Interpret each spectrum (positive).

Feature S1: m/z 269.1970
67.0547 22
70.0654 999 C4H8N+
72.0809 34
81.0699 29
82.0653 24
84.0447 32
84.0808 177 C5H10N+
86.0964 73 C5H12N+
95.0491 24
95.0856 21
97.0284 25
105.0700 24
107.0852 28
109.0285 30
109.0645 23
110.0709 30
112.0868 518 C5H10N3+
121.1008 22
124.0392 34
133.0318 67
136.0613 31
168.0660 23
206.1535 38
210.1492 29
250.1426 22
251.1752 39
252.1602 29
Assignment: Tentative composition C13H25N4O2+. A better scan would help confirm this. (p = 0.69). Eluted at 156 s.

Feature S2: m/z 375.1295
57.0340 62 C3H5O+
61.0288 44 C2H5O2+
69.0337 57 C4H5O+
70.0655 75 C4H8N+
72.0809 43 C4H10N+
73.0287 186 C3H5O2+
84.0444 37
84.0808 136 C5H10N+
85.0284 148 C4H5O2+
86.0966 73 C5H12N+
87.0439 41 C4H7O2+
97.0285 233 C5H5O2+
98.0599 35
115.0388 80 C5H7O3+
116.0708 88 C5H10NO2+
137.0594 41 C8H9O2+
172.0866 81 C10H10N3+
216.0760 45 C11H10N3O2+
243.0875 999 C12H11N4O2+
244.0903 57
285.0973 157 C14H13N4O3+
339.1092 54 C17H15N4O4+
357.1187 294 C17H17N4O5+
375.1297 698 C17H19N4O6+ (precursor)
Assignment: C17H19N4O6+; most likely C17H18N4O6 as [M+H]+. No structure assigned. Likely class: Pteridines and derivatives. (p = 0.97). Eluted at 158 s.
Candidates for C17H18N4O6 [M+H]+, with the chance of each: Vitamin B2 aldehyde, Cc1cc2nc3c(=O)[nH]c(=O)nc-3n(CC(O)C(O)C(O)C=O)c2cc1C (0.30); Cc1cc2nc3c(=O)[nH]c(=O)nc-3n(CC3OC(O)C(O)C3O)c2cc1C (0.14); none of these (0.56)

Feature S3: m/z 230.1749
57.0339 53 C3H5O+
67.0546 69 C5H7+
69.0701 29 C5H9+
70.0654 96 C4H8N+
72.0809 29 C4H10N+
81.0700 22
83.0856 27 C6H11+
84.0444 35 C4H6NO+
84.0808 51 C5H10N+
86.0601 618 C4H8NO+
86.0965 55 C5H12N+
87.0441 463 C4H7O2+
95.0854 33 C7H11+
98.0600 390 C5H8NO+
104.0705 27 C4H10NO2+
109.1011 182 C8H13+
112.0757 24
112.1120 59 C7H14N+
113.0708 136
116.0705 560 C5H10NO2+
120.0807 73 C8H10N+
126.0913 21
126.1276 91 C8H16N+
127.0322 35
129.1386 23
138.0912 38
144.1382 232 C8H18NO+
155.1178 621
156.1024 23
156.1215 72
172.1447 24
184.1695 107 C11H22NO+
186.0912 20
194.1537 64 C12H20NO+
212.1628 522
230.1752 999 C12H24NO3+ (precursor)
Assignment: C12H24NO3+; most likely C12H23NO3 as [M+H]+. No structure assigned. (p = 0.93). Eluted at 159 s.

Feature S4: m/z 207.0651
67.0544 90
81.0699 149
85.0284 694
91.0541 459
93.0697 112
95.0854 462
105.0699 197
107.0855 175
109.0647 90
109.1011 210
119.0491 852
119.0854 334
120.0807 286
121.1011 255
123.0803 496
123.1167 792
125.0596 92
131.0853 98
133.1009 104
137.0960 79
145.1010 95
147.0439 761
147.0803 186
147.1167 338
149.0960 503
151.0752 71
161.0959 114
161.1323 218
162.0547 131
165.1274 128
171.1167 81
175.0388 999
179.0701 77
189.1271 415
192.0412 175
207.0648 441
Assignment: Precursor loses CH4O to 175.0388, C2H4O2 to 147.0439. Small ions: 131.0853 C10H11+, 125.0596 C7H9O2+, 119.0854 C9H11+, 109.0647 C7H9O+, 105.0699 C8H9+, 93.0697 C7H9+, 91.0541 C7H7+, 85.0284 C4H5O2+, 81.0699 C6H9+, 67.0544 C5H7+. Commonly read as 91.0541 (benzyl or tropylium), though other structures fit. No confident formula. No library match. Eluted at 159 s.

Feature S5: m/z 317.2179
56.0499 30
69.0450 115 C3H5N2+
70.0656 55 C4H8N+
74.0605 39
84.0808 79 C5H10N+
86.0965 260 C5H12N+
96.0556 193 C4H6N3+
102.0553 44 C4H8NO2+
110.0717 41 C5H8N3+
116.0816 93 C4H10N3O+
116.1070 87 C6H14NO+
118.0867 21
126.1278 37
132.1022 41 C6H14NO2+
141.1277 47 C9H17O+
146.0605 60 C9H8NO+
157.1335 118 C8H17N2O+
158.1181 42 C8H16NO2+
166.1342 106 C9H16N3+
184.1443 601 C9H18N3O+
185.1293 53 C9H17N2O2+
202.0507 22
216.1705 64 C10H22N3O2+
268.1658 62 C13H22N3O3+
285.1917 999 C13H25N4O3+
286.1937 64
299.0918 44
317.2197 393 C14H29N4O4+ (precursor)
Assignment: C14H29N4O4+; most likely C14H28N4O4 as [M+H]+. No structure assigned. (p = 0.74). Eluted at 160 s.

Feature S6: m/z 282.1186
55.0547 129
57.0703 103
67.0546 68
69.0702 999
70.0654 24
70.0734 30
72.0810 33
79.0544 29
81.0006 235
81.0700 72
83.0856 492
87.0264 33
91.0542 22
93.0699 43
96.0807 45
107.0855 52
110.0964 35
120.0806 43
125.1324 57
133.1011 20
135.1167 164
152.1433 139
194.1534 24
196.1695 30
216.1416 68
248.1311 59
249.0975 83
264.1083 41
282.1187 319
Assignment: Tentative formulas, best first: C10H20NO8+, score 0.83; C11H24NO3S2+, score 0.09. The first would be C10H19NO8 as [M+H]+. Under C10H20NO8+: peaks explained: 264.1083 C10H18NO7+, 120.0806 C8H10N+, 107.0855 C8H11+, 96.0807 C6H10N+, 93.0699 C7H9+, 83.0856 C6H11+, 81.0700 C6H9+, 69.0702 C5H9+, 67.0546 C5H7+, 57.0703 C4H9+, 55.0547 C4H7+. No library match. Eluted at 160 s.

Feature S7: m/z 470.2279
70.0653 50 C4H8N+
72.0810 346 C4H10N+
75.0919 30
84.0810 28
86.0964 26
112.1121 21
129.1385 28
145.0284 44 C9H5O2+
146.1647 25
155.1181 24
163.0389 691 C9H7O3+
164.0424 36
219.1124 42 C12H15N2O2+
220.0968 999 C12H14NO3+
221.1001 60
234.1126 35
237.1232 136 C12H17N2O3+
290.1854 31
291.1698 255 C16H23N2O3+
292.1732 20
308.1963 685 C16H26N3O3+
309.1991 64
470.2280 223 C25H32N3O6+ (precursor)
Assignment: Tentatively NCCCN(CCCCNC(=O)C=Cc1ccc(O)c(O)c1)C(=O)C=Cc1ccc(O)c(O)c1 or a related isomer (C25H31N3O6, [M+H]+). (p = 0.52). Eluted at 160 s.
Candidates for C25H31N3O6 [M+H]+, with the chance of each: Di-caffeoyl-spermidine, O=C(C=Cc1ccc(O)c(O)c1)NCCCCNCCCNC(=O)C=Cc1ccc(O)c(O)c1 (0.30); NCCCCN(CCCNC(=O)C=Cc1ccc(O)c(O)c1)C(=O)C=Cc1ccc(O)c(O)c1 (0.11); NCCCN(CCCCNC(=O)C=Cc1ccc(O)c(O)c1)C(=O)C=Cc1ccc(O)c(O)c1 (0.06); none of these (0.53)

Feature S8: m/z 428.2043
60.0812 51 C3H10N+
70.0654 33
86.0965 184 C5H12N+
104.1070 806 C5H14NO+
124.9998 57 C2H6O4P+
125.0962 20
184.0733 999 C5H15NO4P+
185.0770 20
410.1942 49 C17H33NO8P+
428.2043 118 C17H35NO9P+ (precursor)
Assignment: Likely the lipid LPC 9:1;O2 (C17H34NO9P, [M+H]+). (p = 0.78). Eluted at 161 s.

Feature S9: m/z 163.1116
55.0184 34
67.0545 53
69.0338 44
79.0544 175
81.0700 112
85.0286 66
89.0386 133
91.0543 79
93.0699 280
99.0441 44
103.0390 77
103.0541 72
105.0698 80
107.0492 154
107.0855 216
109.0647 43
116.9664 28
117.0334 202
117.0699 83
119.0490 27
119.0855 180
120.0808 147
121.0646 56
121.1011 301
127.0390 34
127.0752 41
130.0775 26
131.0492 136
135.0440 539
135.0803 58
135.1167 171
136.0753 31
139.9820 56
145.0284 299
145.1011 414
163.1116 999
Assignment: Precursor loses H2O to 145.1011, CO to 135.1167, C2H2O to 121.1011, C4H8 to 107.0492. Small ions: 145.1011 C11H13+, 135.1167 C10H15+, 135.0803 C9H11O+, 121.1011 C9H13+, 121.0646 C8H9O+, 120.0808 C8H10N+, 119.0855 C9H11+, 117.0699 C9H9+, 109.0647 C7H9O+, 107.0855 C8H11+, 107.0492 C7H7O+, 105.0698 C8H9+, 103.0541 C8H7+, 93.0699 C7H9+, 91.0543 C7H7+, 89.0386 C7H5+, 81.0700 C6H9+, 79.0544 C6H7+, 69.0338 C4H5O+, 67.0545 C5H7+, 55.0184 C3H3O+. Commonly read as 120.0808 (phenylalanine immonium), though other structures fit. No confident formula. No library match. Eluted at 161 s.

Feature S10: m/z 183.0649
53.0391 87 C4H5+
55.0547 68 C4H7+
56.9651 40
67.0544 56 C5H7+
69.0702 67 C5H9+
70.0653 63
71.0731 51
72.0810 249
80.0496 46
81.0699 45 C6H9+
82.0652 60
84.0807 83
86.0963 40
93.0697 57 C7H9+
95.0491 747 C6H7O+
95.0853 84 C7H11+
96.0524 39
96.0809 32
98.9752 84
105.0699 85 C8H9+
109.0646 57 C7H9O+
116.9854 40
119.0854 57
123.0439 999 C7H7O2+
123.0800 59
124.0473 39
136.0755 52
137.0959 119
140.0467 299 C7H8O3+•
147.0801 41
155.0702 331 C8H11O3+
156.1744 60
161.0121 86
165.0908 65
166.1589 256
183.0648 89 C9H11O4+ (precursor)
Assignment: [M+H]+ of C9H10O4, probably Syringaldehyde, COc1cc(C=O)cc(OC)c1O. (p = 0.72). Eluted at 162 s.
Candidates for C9H10O4 [M+H]+, with the chance of each: Syringaldehyde, COc1cc(C=O)cc(OC)c1O (0.72); none of these (0.28)

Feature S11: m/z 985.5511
65.9181 22
84.0810 54 C5H10N+
87.0615 20
137.0610 23
155.1177 107 C8H15N2O+
169.1322 25
214.1905 25
229.2016 37
251.0704 99 C16H11O3+
265.0856 194
419.1923 27
464.2534 29
493.2812 999
494.2823 89
602.6302 27
Assignment: Tentative composition C56H73N8O8+. (p = 0.62). Eluted at 162 s.

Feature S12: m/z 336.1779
70.0654 79 C4H8N+
72.0812 22
84.0808 70 C5H10N+
106.0627 41 C5H9NNa+
128.0705 35
138.0526 255 C5H9NNaO2+
144.1011 37
146.0599 157 C9H8NO+
150.0526 615 C6H9NNaO2+
162.0546 22
174.0549 21
207.0651 41
221.1148 999 C11H18NaO3+
222.1178 44
318.1749 21
336.1779 181 C16H27NNaO5+ (precursor)
Assignment: Tentative composition C16H27NNaO5+. (p = 0.66). Eluted at 163 s.

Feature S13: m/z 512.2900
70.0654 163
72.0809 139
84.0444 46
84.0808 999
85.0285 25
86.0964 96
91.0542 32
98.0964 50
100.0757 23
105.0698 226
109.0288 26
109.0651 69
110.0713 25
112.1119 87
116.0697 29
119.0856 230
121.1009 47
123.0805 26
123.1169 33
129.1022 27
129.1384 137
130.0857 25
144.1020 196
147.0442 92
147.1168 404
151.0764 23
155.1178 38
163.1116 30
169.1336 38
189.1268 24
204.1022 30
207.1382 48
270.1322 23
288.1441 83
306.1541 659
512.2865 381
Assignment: Small ions: 147.1168 C11H15+, 144.1020 C7H14NO2+, 129.1384 C7H17N2+, 119.0856 C9H11+, 112.1119 C7H14N+, 109.0651 C7H9O+, 105.0698 C8H9+, 86.0964 C5H12N+, 84.0808 C5H10N+, 72.0809 C4H10N+, 70.0654 C4H8N+. Commonly read as 84.0808 (lysine or pipecolate immonium), 70.0654 (proline immonium), though other structures fit. No confident formula. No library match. Eluted at 163 s.

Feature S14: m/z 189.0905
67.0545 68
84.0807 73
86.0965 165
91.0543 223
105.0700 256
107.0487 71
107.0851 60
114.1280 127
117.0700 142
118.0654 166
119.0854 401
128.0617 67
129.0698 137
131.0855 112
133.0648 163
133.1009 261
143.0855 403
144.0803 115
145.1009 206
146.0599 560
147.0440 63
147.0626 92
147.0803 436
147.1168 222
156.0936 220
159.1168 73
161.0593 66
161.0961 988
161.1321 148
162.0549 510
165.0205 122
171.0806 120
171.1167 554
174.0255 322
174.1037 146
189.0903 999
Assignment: Precursor loses CO to 161.0961, C2H2O to 147.0803, CO2 to 145.1009, CH2O2 to 143.0855. Small ions: 145.1009 C11H13+, 144.0803 C10H10N+, 143.0855 C11H11+, 133.1009 C10H13+, 131.0855 C10H11+, 129.0698 C10H9+, 119.0854 C9H11+, 118.0654 C8H8N+, 117.0700 C9H9+, 114.1280 C7H16N+, 107.0851 C8H11+, 105.0700 C8H9+, 91.0543 C7H7+, 86.0965 C5H12N+, 84.0807 C5H10N+, 67.0545 C5H7+. Commonly read as 91.0543 (benzyl or tropylium), 86.0965 (leucine or isoleucine immonium), though other structures fit. No confident formula. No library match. Eluted at 165 s.

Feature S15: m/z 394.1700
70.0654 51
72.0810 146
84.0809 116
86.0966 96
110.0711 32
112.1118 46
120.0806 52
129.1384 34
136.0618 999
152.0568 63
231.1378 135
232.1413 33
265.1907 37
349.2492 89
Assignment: Small ions: 136.0618 C5H6N5+, 120.0806 C8H10N+, 86.0966 C5H12N+, 84.0809 C5H10N+, 72.0810 C4H10N+, 70.0654 C4H8N+. Commonly read as 136.0618 (protonated adenine), though other structures fit. No confident formula. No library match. Eluted at 165 s.

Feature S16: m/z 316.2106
67.0544 44 C5H7+
69.0336 45 C4H5O+
70.0655 209 C4H8N+
72.0811 54 C4H10N+
81.0701 42 C6H9+
84.0445 61 C4H6NO+
84.0809 250 C5H10N+
86.0965 999 C5H12N+
87.0440 169 C4H7O2+
93.0698 64 C7H9+
95.0857 44 C7H11+
98.0600 45 C5H8NO+
107.0492 61 C7H7O+
107.0857 45 C8H11+
109.0283 194 C6H5O2+
111.0806 52 C7H11O+
128.0703 133 C6H10NO2+
128.0811 52
129.0544 63 C6H9O3+
130.0863 658 C6H12NO2+
132.1020 53 C6H14NO2+
133.1014 101 C10H13+
137.0958 158 C9H13O+
152.0703 57 C8H10NO2+
157.1335 698
162.0549 284 C9H8NO2+
185.1280 214
222.1491 69 C13H20NO2+
229.0976 51
252.1956 145 C15H26NO2+
255.0641 58
258.1701 653 C13H24NO4+
270.2062 676 C15H28NO3+
299.1018 210
299.2078 67
316.2132 555 C16H30NO5+ (precursor)
Assignment: Tentative composition C16H30NO5+. This spectrum alone may not be enough to confirm it. (p = 0.58). Eluted at 166 s.
Candidates for C16H29NO5 [M+H]+, with the chance of each: COC(=O)CCC(=O)OCCN1C(C)(C)CC(O)CC1(C)C (0.27); C=C(CC(=O)OC)OOCCN1C(C)(C)CC(O)CC1(C)C (0.03); none of these (0.70)

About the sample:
Source given for the study: C57BL/6N
Mass spectrometer: Q Exactive
Sample: method: C18 reverse phase, positive mode, Q Exactive; time: surgery; latitude and longitude as deposited: 42.06 N, 87.67 W; material: control food; extract: methanol-water (1:1)
Title: ONR Primary - Stool
Accession: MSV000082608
